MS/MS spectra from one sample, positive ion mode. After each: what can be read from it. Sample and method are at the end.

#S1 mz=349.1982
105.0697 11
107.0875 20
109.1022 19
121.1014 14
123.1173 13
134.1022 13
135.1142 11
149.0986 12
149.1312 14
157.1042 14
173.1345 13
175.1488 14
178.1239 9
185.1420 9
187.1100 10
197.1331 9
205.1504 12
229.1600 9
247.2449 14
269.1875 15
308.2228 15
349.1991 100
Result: Tentative composition C18H30NaO5+. The call may need more than this one scan. RT 271 s.

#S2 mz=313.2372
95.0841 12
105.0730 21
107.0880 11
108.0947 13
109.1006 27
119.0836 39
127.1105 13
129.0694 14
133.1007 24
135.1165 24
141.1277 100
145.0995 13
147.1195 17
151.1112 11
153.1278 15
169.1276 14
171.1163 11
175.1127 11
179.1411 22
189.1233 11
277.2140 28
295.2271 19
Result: Ion formula C18H33O4+; adduct and structure open. RT 286 s.

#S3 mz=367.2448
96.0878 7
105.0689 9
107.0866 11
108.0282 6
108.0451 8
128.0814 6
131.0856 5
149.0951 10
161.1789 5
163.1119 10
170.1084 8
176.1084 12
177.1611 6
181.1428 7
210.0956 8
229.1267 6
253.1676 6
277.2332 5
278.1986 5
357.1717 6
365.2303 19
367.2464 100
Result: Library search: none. No formula scored well. Low-mass fragments fit 163.1119 C11H15O+, 131.0856 C10H11+, 128.0814 C5H10N3O+, 108.0451 C6H6NO+. RT 293 s.

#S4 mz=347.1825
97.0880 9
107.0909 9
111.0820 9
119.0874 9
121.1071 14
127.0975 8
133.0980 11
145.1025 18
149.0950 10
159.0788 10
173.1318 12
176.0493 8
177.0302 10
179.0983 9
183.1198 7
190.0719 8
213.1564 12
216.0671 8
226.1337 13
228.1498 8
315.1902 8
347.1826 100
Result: Tentative composition C18H28NaO5+. This ion alone may not settle the call. RT 300 s.

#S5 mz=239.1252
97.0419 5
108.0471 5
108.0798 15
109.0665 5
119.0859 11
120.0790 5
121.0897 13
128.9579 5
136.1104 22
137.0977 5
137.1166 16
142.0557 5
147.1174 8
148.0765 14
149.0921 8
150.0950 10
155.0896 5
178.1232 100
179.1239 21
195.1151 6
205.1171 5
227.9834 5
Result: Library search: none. No formula scored well. Low-mass fragments fit 149.0921 C5H13N2O3+, 108.0798 C7H10N+. RT 304 s.

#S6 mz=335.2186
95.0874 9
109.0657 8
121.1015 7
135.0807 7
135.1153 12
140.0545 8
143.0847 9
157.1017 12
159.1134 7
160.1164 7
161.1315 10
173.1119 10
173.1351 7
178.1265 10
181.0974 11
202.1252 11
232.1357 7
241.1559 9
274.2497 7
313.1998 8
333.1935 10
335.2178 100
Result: Tentative composition C18H32NaO4+. RT 312 s.

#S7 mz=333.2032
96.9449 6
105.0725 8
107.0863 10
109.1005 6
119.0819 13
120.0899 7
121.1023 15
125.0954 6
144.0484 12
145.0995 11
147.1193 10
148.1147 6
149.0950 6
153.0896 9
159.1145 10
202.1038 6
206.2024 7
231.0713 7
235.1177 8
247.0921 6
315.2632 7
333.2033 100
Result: Tentative composition C18H30NaO4+. A better scan would help confirm this. RT 315 s.

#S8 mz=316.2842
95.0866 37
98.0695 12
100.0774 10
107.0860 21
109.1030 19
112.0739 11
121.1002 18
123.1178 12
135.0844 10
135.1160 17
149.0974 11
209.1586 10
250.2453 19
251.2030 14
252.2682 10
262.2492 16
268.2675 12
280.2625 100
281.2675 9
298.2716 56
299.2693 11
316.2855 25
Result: Ion formula C18H38NO3+; adduct and structure open. RT 320 s.

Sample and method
Organism or sample type: Atta texana
MS platform: maXis
Sample: setting: fungus garden layer A; material: fungus garden; extract: dichloromethane-methanol (2:1); method: C18 reversed phase LC, maXis Q-TOF, ESI positive
Study: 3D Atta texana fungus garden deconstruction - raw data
Keywords: Atta texana, Fungus-growing Atta texana
